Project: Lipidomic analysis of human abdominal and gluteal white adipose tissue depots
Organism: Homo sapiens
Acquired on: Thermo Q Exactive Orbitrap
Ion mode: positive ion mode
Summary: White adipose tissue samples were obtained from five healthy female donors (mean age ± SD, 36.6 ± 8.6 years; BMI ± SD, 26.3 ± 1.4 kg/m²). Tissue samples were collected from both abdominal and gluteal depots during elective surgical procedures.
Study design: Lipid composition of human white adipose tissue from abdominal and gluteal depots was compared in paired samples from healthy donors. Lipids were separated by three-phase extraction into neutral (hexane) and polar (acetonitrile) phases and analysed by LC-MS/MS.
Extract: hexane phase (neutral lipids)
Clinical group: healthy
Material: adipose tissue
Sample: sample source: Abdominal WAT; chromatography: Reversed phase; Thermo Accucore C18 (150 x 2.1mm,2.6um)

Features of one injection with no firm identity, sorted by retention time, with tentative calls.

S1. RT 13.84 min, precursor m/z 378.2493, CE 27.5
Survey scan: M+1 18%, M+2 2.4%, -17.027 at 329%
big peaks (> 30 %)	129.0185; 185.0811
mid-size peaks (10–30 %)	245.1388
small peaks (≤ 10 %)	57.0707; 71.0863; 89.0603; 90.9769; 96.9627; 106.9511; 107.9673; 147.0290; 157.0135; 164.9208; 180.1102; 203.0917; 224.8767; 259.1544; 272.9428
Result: [M+NH4]+ of C18H32O7, probably Tributyl citrate, CCCCOC(=O)CC(O)(CC(=O)OCCCC)C(=O)OCCCC. Class: Carboxylic acids and derivatives. (p = 0.72).
Chance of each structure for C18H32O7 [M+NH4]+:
- Tributyl citrate, CCCCOC(=O)CC(O)(CC(=O)OCCCC)C(=O)OCCCC: 0.72
- tris(2-methylpropyl) 2-hydroxypropane-1,2,3-tricarboxylate, CC(C)COC(=O)CC(O)(CC(=O)OCC(C)C)C(=O)OCC(C)C: 0.05
- dibutyl 2-(1-butylperoxyethenyl)-2-hydroxybutanedioate, C=C(OOCCCC)C(O)(CC(=O)OCCCC)C(=O)OCCCC: 0.03
- something else: 0.20

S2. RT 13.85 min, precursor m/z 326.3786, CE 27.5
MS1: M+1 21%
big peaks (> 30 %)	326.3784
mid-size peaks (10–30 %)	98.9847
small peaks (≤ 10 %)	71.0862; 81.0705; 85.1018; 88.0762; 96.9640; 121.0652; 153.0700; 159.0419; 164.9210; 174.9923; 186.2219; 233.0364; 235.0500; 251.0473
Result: Best ion formula, uncertain: C22H48N+.

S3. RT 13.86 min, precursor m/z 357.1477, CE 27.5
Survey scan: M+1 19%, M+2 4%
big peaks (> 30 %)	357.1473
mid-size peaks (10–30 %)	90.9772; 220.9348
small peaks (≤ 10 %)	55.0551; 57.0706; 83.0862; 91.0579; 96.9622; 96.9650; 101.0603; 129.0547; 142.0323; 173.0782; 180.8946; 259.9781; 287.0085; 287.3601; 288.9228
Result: By mass alone: 101.0603 C5H9O2+, 83.0862 C6H11+, 57.0706 C4H9+.

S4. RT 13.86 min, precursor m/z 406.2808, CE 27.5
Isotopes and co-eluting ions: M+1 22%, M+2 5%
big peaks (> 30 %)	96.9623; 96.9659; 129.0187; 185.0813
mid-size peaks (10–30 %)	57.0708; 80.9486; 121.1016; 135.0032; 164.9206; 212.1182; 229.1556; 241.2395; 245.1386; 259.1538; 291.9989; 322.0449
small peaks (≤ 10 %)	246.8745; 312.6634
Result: Ion C20H40NO7+, likely [M+NH4]+ of C20H36O7; structure open.

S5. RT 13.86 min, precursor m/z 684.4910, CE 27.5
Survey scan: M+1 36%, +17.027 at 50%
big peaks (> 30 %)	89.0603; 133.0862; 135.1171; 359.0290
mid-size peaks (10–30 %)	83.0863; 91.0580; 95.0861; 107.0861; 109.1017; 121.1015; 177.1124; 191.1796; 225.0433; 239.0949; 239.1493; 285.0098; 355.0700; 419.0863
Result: Best ion formula, uncertain: C34H70NO12+. The call may need more than this one scan. (p = 0.71)

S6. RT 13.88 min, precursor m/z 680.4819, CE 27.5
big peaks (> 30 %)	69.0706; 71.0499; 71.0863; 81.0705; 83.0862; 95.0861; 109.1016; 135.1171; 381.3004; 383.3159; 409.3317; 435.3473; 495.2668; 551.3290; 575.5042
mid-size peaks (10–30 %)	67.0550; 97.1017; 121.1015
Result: Composition C42H67NO4P+; not identified further. This ion alone may not settle the call. (p = 0.97) The spectrum may be mixed.

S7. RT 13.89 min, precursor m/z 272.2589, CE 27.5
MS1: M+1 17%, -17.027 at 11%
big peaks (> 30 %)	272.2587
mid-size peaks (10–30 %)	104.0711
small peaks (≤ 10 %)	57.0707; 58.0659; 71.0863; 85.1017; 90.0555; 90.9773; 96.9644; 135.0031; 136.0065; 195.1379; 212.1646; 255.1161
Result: Likely 2-(Dodecyldimethylammonio)acetate, CCCCCCCCCCCC[N+](C)(C)CC(=O)[O-] or a close isomer (C16H33NO2, [M+H]+). Class: Carboxylic acids and derivatives. (p = 0.70).
Chance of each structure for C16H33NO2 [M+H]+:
- 2-(Dodecyldimethylammonio)acetate, CCCCCCCCCCCC[N+](C)(C)CC(=O)[O-]: 0.70
- something else: 0.30

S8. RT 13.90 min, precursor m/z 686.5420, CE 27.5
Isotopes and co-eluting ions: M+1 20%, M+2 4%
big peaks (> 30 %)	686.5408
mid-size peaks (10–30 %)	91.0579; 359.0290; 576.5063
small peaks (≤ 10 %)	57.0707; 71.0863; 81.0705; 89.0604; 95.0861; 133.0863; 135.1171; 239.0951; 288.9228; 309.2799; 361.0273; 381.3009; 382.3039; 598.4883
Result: Composition C41H74NaO6+; not identified further. What was isolated is the M+1 isotope of that ion.
